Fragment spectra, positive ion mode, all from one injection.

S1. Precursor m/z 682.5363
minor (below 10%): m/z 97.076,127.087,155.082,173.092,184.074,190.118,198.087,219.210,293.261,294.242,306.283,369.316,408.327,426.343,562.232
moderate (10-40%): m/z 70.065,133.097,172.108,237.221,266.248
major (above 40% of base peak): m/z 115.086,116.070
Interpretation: Low-mass fragments fit 133.097 C5H13N2O2+, 116.070 C5H10NO2+, 115.086 C5H11N2O+. No confident formula. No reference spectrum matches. Eluted at 19.7 min.

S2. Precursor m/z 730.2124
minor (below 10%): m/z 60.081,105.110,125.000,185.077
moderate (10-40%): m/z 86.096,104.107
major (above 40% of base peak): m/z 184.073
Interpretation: Low-mass fragments fit 104.107 C5H14NO+, 86.096 C5H12N+. Often a marker: 104.107 (choline); isomers are possible. No confident formula. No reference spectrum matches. Eluted at 18.3 min.

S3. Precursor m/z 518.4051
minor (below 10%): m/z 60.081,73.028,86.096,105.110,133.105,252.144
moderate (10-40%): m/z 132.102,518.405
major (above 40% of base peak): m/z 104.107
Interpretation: Main product ions: 132.102 C6H14NO2+, 104.107 C5H14NO+. Tentatively LDGCC 18:0, CCCCCCCCCCCCCCCCCC(=O)OCC(O)COC(OCC[N+](C)(C)C)C(=O)[O-] or a related isomer (C28H55NO7, [M+H]+). (p = 0.63). Eluted at 18.6 min.
Ranked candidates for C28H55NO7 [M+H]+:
LDGCC 18:0, CCCCCCCCCCCCCCCCCC(=O)OCC(O)COC(OCC[N+](C)(C)C)C(=O)[O-]: 0.63
something else: 0.37

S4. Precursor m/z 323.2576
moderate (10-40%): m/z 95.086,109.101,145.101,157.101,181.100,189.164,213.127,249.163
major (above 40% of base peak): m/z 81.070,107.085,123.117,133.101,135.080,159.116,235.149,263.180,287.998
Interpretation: Fragment formulas: 133.101 C10H13+, 123.117 C9H15+, 81.070 C6H9+. Ion formula C20H35O3+; adduct and structure open. (p = 0.93). Eluted at 19.8 min.
Ranked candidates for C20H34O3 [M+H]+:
Cyclooctatin, CC(C)C1CCC2(C)CC3C(CO)CC(O)C3C(C)(O)CC=C12: 0.08
CC(=CCO)C1CC2C3(C)CCCC(C)(C)C3CC(O)C2(C)O1: 0.05
something else: 0.87

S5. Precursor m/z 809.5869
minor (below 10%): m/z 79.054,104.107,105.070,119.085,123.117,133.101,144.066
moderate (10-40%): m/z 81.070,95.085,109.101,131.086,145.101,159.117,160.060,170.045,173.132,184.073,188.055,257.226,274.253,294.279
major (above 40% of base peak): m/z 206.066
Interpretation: Low-mass fragments fit 170.045 C7H8NO4+, 95.085 C7H11+, 81.070 C6H9+. No confident formula. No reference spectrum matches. Eluted at 19.4 min.

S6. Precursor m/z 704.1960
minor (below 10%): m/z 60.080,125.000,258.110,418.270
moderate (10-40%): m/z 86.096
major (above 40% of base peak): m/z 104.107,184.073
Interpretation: Low-mass fragments fit 104.107 C5H14NO+, 86.096 C5H12N+. Often a marker: 104.107 (choline); isomers are possible. No confident formula. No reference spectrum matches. Eluted at 18.0 min.

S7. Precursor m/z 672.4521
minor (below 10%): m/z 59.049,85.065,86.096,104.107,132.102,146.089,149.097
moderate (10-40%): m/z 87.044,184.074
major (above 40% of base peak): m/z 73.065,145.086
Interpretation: Fragment formulas: 145.086 C7H13O3+, 87.044 C4H7O2+, 73.065 C4H9O+. Likely formula C32H62O13 ([M+NH4]+, ion C32H66NO13+). (p = 0.88). Eluted at 19.1 min.

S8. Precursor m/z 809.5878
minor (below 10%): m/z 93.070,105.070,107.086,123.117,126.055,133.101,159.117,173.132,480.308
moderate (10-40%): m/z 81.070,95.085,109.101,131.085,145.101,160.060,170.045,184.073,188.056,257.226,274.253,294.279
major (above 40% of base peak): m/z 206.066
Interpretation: Low-mass fragments fit 145.101 C11H13+, 95.085 C7H11+, 81.070 C6H9+. No confident formula. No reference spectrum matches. Eluted at 19.9 min.

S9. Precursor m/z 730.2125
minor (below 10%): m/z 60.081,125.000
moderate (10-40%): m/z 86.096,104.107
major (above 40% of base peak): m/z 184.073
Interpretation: Low-mass fragments fit 104.107 C5H14NO+, 86.096 C5H12N+. Often a marker: 104.107 (choline); isomers are possible. No confident formula. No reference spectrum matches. Eluted at 18.5 min.

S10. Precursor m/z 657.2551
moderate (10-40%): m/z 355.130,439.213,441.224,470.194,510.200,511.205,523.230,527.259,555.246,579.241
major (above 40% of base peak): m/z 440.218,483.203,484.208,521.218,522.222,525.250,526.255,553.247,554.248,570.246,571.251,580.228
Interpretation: Peaks explained: 522.222 C28H32N3O7+, 484.208 C25H30N3O7+. Likely formula C35H36N4O9 ([M+H]+, ion C35H37N4O9+). Likely class: Tetrapyrroles and derivatives. (p = 0.90). Eluted at 19.6 min.

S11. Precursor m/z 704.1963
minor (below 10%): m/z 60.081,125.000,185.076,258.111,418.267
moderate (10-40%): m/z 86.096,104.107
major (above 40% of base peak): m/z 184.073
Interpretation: Low-mass fragments fit 104.107 C5H14NO+, 86.096 C5H12N+. Often a marker: 104.107 (choline); isomers are possible. No confident formula. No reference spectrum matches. Eluted at 18.0 min.

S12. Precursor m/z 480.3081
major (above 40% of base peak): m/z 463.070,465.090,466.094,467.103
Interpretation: Ion formula C23H47NO7P+; adduct and structure open. A better scan would help confirm this. Eluted at 18.4 min.

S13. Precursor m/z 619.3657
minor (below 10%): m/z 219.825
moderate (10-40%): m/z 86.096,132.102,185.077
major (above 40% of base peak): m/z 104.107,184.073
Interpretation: Low-mass fragments fit 132.102 C6H14NO2+, 104.107 C5H14NO+, 86.096 C5H12N+. Often a marker: 104.107 (choline); isomers are possible. No confident formula. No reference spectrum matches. Eluted at 18.7 min.

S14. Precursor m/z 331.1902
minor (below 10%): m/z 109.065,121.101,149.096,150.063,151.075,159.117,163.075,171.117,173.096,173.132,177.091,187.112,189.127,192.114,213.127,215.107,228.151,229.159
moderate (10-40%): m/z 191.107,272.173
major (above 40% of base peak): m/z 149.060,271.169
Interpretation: Mass differences fit C2H4O2 to 271.169. Peaks explained: 271.169 C18H23O2+, 191.107 C12H15O2+, 149.060 C9H9O2+. Likely formula C20H26O4 ([M+H]+, ion C20H27O4+). (p = 0.84). Eluted at 18.7 min.

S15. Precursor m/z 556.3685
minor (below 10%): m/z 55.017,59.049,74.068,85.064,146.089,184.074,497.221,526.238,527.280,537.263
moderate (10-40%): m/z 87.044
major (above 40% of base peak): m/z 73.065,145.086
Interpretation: Assigned ions: 145.086 C7H13O3+, 87.044 C4H7O2+, 73.065 C4H9O+. Likely formula C26H50O11 ([M+NH4]+, ion C26H54NO11+). (p = 0.74). Eluted at 18.0 min.

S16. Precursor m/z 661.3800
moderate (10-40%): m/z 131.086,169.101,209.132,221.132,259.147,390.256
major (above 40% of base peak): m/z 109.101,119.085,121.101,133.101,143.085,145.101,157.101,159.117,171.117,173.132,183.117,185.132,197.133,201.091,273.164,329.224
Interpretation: Low-mass fragments fit 173.132 C13H17+, 171.117 C13H15+, 157.101 C12H13+. No confident formula. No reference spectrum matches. Eluted at 18.8 min.

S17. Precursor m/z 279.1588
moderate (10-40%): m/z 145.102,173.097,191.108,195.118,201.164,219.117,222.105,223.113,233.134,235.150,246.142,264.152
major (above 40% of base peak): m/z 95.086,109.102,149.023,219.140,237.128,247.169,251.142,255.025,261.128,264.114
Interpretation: Ion formula C16H23O4+; adduct and structure open. Eluted at 19.3 min.

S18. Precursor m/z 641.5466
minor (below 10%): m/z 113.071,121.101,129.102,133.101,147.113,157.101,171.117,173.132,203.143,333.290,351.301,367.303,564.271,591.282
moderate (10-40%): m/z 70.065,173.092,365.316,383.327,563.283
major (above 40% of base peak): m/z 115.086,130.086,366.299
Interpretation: Main product ions: 130.086 C6H12NO2+, 115.086 C5H11N2O+. Likely formula C37H72N2O6 ([M+H]+, ion C37H73N2O6+). Likely class: Carboxylic acids and derivatives. (p = 0.76). Eluted at 19.9 min.

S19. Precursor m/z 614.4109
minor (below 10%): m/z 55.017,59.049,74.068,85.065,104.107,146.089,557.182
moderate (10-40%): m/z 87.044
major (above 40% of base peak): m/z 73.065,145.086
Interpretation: Fragments: 145.086 C7H13O3+, 87.044 C4H7O2+, 73.065 C4H9O+. Likely formula C29H56O12 ([M+NH4]+, ion C29H60NO12+). (p = 0.78). Eluted at 18.6 min.

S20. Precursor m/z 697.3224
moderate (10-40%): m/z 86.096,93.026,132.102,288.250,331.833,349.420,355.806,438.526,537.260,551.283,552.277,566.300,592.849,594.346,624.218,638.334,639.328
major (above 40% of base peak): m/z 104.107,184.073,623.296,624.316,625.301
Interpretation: Low-mass fragments fit 132.102 C6H14NO2+, 104.107 C5H14NO+. Often a marker: 104.107 (choline); isomers are possible. No confident formula. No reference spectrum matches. Eluted at 19.4 min.

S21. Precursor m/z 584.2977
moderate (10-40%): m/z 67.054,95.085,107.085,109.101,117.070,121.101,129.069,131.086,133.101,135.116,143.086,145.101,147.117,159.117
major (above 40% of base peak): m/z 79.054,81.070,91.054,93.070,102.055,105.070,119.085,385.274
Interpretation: Main product ions: 385.274 C25H37O3+, 102.055 C4H8NO2+, 93.070 C7H9+. Tentative composition C29H47NO9P+. (p = 0.82). Eluted at 19.2 min.

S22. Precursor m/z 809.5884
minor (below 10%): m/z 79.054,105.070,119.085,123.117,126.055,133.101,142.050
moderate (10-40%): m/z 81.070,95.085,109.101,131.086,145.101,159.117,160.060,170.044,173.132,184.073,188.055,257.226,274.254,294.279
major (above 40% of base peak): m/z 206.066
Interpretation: Low-mass fragments fit 145.101 C11H13+, 95.085 C7H11+, 81.070 C6H9+. No confident formula. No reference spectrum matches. Eluted at 19.7 min.

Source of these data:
Source given for the study: environmental samples
MS platform: Q Exactive
Preparation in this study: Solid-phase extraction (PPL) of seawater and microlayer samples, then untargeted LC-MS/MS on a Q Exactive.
Setting: seaspray mesocosm
Extract: solid-phase extraction (PPL)
Material: total organic matter
Title: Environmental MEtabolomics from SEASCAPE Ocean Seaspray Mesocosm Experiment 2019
